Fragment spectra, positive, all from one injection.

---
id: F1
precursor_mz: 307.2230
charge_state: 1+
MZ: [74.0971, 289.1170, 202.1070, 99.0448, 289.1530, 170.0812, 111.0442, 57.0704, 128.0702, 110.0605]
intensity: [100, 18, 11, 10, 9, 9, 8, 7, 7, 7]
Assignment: Small ions: 57.0704 C4H9+. Retention time: 1.1 min.

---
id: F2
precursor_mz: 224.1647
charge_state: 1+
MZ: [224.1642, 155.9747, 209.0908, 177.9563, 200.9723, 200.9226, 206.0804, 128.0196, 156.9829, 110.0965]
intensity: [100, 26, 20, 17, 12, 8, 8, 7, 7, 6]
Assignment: Tentative composition C13H22NO2+. A better scan would help confirm this. Retention time: 1.1 min.

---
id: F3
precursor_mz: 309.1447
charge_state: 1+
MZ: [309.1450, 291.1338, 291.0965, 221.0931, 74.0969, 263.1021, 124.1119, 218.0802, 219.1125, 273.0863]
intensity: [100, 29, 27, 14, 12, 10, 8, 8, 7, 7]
annotation: ["precursor", "C15H19N2O4+ loss of H2O", null, "C11H13N2O3+ loss of C4H8O2", "C4H12N+", null, "C8H14N+", null, "C12H15N2O2+ loss of C3H6O3", null]
Assignment: Tentative composition C15H21N2O5+. Retention time: 1.2 min.

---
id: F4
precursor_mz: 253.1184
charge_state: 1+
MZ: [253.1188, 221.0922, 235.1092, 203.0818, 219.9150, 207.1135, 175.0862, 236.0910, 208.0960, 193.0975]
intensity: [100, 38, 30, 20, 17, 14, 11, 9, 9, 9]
annotation: ["precursor", "C11H13N2O3+ loss of CH4O", null, "C11H11N2O2+ loss of CH6O2", null, "C11H15N2O2+ loss of CH2O2", "C10H11N2O+ loss of C2H6O3", null, null, "C10H13N2O2+ loss of C2H4O2"]
Assignment: Ion C12H17N2O4+, likely [M+H]+ of C12H16N2O4; structure open. Retention time: 1.4 min.

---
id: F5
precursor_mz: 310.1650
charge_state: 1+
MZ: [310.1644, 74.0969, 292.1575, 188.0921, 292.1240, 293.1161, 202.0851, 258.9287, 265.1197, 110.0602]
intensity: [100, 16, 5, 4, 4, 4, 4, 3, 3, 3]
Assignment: Tentative composition C16H24NO5+. A better scan would help confirm this. Retention time: 1.1 min.

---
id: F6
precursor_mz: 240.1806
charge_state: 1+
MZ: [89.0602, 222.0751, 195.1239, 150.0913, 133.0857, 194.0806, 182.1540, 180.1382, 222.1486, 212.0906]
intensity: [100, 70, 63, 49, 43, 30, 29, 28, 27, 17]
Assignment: Tentative composition C10H26NO5+. Retention time: 1.3 min.

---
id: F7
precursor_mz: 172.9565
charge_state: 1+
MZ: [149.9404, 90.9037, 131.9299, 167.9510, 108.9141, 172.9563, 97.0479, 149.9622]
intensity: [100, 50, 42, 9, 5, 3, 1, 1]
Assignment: Reads as inorganic or metal-containing ion. Retention time: 1.1 min.

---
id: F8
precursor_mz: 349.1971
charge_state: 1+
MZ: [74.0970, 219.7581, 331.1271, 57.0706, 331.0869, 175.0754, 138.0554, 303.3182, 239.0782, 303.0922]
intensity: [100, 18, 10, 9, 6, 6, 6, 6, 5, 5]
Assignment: Tentative formulas, best first: C15H29N2O7+, score 0.11. Small ions: 138.0554 C7H8NO2+, 74.0970 C4H12N+. Retention time: 1.3 min.

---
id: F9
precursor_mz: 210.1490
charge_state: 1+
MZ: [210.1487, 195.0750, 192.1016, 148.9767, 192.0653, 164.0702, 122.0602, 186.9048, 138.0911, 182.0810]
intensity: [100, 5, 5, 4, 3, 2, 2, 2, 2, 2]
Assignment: Tentative composition C12H20NO2+. A better scan would help confirm this. Retention time: 1.1 min.

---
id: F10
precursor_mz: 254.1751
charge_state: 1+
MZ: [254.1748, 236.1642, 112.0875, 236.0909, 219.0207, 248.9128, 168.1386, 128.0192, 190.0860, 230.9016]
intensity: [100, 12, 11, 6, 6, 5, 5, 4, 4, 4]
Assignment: Tentative composition C14H24NO3+. Retention time: 1.3 min.

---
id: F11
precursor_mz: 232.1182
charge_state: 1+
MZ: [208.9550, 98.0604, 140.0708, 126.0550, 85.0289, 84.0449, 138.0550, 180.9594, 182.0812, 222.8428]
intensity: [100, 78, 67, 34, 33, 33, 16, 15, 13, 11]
annotation: [null, "C5H8NO+", "C7H10NO2+ loss of C3H8O3", "C6H8NO2+", "C4H5O2+", "C4H6NO+", "C7H8NO2+ loss of C3H10O3", null, "C9H12NO3+ loss of CH6O2", null]
Assignment: Tentative composition C10H18NO5+. Retention time: 1.2 min.

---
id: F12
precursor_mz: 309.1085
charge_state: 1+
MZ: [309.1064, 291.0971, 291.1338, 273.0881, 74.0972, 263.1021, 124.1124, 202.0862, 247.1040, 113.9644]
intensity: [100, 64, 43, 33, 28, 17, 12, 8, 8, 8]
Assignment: Neutral losses: 2 H2O to 273.0881. Small ions: 124.1124 C8H14N+. Retention time: 1.2 min.

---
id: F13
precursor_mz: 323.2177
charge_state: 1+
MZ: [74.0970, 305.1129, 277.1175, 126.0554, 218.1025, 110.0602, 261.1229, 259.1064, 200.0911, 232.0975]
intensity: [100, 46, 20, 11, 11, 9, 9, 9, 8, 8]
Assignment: Small ions: 110.0602 C6H8NO+, 74.0970 C4H12N+. Retention time: 1.3 min.

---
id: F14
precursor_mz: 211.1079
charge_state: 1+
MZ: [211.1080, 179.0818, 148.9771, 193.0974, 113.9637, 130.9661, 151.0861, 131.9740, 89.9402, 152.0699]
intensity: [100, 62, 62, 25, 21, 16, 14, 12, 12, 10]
annotation: ["precursor", "C9H11N2O2+ loss of CH4O", null, "C10H13N2O2+ loss of H2O", null, null, "C8H11N2O+ loss of C2H4O2", null, null, "C8H10NO2+ loss of C2H5NO"]
Assignment: The ion is C10H15N2O3+. A better scan would help confirm this. Retention time: 1.1 min.

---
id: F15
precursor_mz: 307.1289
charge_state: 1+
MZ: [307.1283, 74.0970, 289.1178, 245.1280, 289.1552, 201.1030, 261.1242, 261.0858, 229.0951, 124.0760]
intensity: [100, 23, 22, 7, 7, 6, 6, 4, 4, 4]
annotation: ["precursor", "C4H12N+", null, "C14H17N2O2+ loss of CH2O3", null, "C12H13N2O+", "C14H17N2O3+ loss of CH2O2", null, "C10H15NO5+•", "C7H10NO+"]
Assignment: Ion C15H19N2O5+, likely [M+H]+ of C15H18N2O5; structure open. Retention time: 1.4 min.

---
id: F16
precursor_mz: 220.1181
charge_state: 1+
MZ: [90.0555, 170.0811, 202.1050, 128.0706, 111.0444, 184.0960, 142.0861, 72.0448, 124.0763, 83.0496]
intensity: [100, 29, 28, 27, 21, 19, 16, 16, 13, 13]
annotation: ["C3H8NO2+", "C8H12NO3+ loss of CH6O2", null, "C6H10NO2+ loss of C3H8O3", "C6H7O2+", null, "C7H12NO2+ loss of C2H6O3", "C3H6NO+", "C7H10NO+ loss of C2H8O4", "C5H7O+"]
Assignment: [M+H]+ of C9H17NO5, probably pantothenic acid, CC(C)(CO)C(O)C(=O)NCCC(=O)O. Retention time: 1.4 min.
Candidates for C9H17NO5 [M+H]+, with the chance of each: pantothenic acid, CC(C)(CO)C(O)C(=O)NCCC(=O)O 78% | other 22%

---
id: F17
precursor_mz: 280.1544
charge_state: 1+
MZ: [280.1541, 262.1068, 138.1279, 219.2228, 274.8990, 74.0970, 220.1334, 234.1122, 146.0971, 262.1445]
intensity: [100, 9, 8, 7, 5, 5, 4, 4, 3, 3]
annotation: ["precursor", null, "C9H16N+", null, null, "C4H12N+", "C13H18NO2+ loss of C2H4O2", "C13H16NO3+ loss of C2H6O", "C10H12N+", "C15H20NO3+ loss of H2O"]
Assignment: The ion is C15H22NO4+. Retention time: 1.3 min.

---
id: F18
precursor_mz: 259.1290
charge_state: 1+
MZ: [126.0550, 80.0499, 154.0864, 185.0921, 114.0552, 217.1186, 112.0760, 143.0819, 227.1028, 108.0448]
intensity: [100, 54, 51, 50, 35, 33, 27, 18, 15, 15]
annotation: ["C6H8NO2+", "C5H6N+", "C8H12NO2+", "C8H13N2O3+ loss of C3H6O2", "C5H8NO2+", "C9H17N2O4+ loss of C2H2O", "C6H10NO+", "C6H11N2O2+", "C10H15N2O4+ loss of CH4O", "C6H6NO+"]
Assignment: Ion C11H19N2O5+, likely [M+H]+ of C11H18N2O5; structure open. Likely class: Carboxylic acids and derivatives. Retention time: 1.2 min.

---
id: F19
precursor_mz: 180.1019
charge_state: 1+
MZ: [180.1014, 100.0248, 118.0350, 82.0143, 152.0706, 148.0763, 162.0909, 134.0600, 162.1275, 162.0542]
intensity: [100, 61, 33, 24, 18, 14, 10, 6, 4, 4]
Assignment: The ion is C10H14NO2+. Retention time: 1.3 min.

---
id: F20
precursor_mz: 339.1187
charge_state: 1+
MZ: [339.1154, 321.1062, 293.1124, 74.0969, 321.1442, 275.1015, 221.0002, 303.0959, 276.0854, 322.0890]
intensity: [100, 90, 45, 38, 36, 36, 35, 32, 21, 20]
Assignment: The ion is C15H19N2O7+. A better scan would help confirm this. Retention time: 1.4 min.

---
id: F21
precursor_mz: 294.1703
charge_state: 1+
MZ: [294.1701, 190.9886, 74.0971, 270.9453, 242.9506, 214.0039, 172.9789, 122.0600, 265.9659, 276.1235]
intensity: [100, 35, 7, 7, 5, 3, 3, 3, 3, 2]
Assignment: Tentative composition C16H24NO4+. This ion alone may not settle the call. Retention time: 1.1 min.

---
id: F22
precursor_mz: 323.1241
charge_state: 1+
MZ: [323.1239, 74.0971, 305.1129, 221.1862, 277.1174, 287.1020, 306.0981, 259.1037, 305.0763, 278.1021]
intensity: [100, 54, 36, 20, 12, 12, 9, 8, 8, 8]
annotation: ["precursor", "C4H12N+", "C15H17N2O5+ loss of H2O", null, null, null, "C15H16NO6+ loss of NH3", null, null, "C14H16NO5+ loss of CH3NO"]
Assignment: Tentative composition C15H19N2O6+. Retention time: 1.2 min.

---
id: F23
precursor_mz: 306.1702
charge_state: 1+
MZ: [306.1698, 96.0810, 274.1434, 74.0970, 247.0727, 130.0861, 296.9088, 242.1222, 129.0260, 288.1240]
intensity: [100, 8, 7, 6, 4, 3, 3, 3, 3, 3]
annotation: ["precursor", "C6H10N+", "C16H20NO3+ loss of CH4O", "C4H12N+", null, "C6H12NO2+", null, null, null, null]
Assignment: The ion is C17H24NO4+. A better scan would help confirm this. Retention time: 1.2 min.

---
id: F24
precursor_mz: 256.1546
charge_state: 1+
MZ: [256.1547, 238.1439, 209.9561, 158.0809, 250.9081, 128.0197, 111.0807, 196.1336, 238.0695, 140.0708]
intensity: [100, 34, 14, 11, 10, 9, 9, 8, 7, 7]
annotation: ["precursor", "C13H20NO3+ loss of H2O", null, "C7H12NO3+ loss of C6H10O", null, null, "C7H11O+", "C11H18NO2+ loss of C2H4O2", null, "C7H10NO2+"]
Assignment: Tentative composition C13H22NO4+. Retention time: 1.2 min.

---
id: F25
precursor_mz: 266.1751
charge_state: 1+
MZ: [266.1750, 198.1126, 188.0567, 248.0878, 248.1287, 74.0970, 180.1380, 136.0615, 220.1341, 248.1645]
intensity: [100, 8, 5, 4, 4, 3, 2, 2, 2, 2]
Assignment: Tentative composition C15H24NO3+. Retention time: 1.4 min.

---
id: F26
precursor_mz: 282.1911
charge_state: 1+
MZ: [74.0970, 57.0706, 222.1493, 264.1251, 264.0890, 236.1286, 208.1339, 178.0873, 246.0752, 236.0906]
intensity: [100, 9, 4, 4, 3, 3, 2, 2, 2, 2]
annotation: [null, "C4H9+", null, null, null, null, null, null, null, null]
Assignment: Tentative composition C12H28NO6+. This spectrum alone may not be enough to confirm it. Retention time: 1.4 min.

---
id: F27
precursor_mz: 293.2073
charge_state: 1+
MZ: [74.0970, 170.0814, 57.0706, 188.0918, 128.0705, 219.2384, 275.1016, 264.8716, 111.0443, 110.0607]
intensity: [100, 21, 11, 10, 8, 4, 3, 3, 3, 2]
annotation: ["C4H12N+", null, "C4H9+", null, "C6H10NO2+", null, null, null, null, null]
Assignment: Tentative composition C13H29N2O5+. This ion alone may not settle the call. Retention time: 1.2 min.

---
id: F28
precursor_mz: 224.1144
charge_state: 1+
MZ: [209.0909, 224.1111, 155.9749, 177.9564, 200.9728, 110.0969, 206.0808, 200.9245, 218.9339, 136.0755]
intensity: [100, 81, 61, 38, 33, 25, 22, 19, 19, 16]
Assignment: Tentative composition C9H14N5O2+. A better scan would help confirm this. Retention time: 1.1 min.

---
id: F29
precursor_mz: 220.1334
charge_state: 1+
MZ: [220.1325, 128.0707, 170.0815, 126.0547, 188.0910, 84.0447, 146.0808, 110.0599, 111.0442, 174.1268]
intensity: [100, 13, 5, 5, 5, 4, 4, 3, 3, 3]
annotation: ["precursor", "C6H10NO2+ loss of C7H8", null, "C6H8NO2+ loss of C7H10", null, "C4H6NO+", null, "C6H8NO+", "C6H7O2+", null]
Assignment: Ion C13H18NO2+, likely [M+H]+ of C13H17NO2; structure open. Retention time: 1.1 min.

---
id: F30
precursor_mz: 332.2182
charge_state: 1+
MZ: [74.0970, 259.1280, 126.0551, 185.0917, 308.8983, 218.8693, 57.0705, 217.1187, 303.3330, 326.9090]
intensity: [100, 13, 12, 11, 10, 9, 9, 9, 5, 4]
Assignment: Tentative formulas, best first: C15H30N3O5+, score 0.26. Small ions: 126.0551 C6H8NO2+, 74.0970 C4H12N+. Retention time: 1.2 min.

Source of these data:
Source given for the study: environmental samples
MS platform: Q Exactive
Method: LC-MS/MS positive mode, Q Exactive
Setting: shipboard incubation experiment
Material: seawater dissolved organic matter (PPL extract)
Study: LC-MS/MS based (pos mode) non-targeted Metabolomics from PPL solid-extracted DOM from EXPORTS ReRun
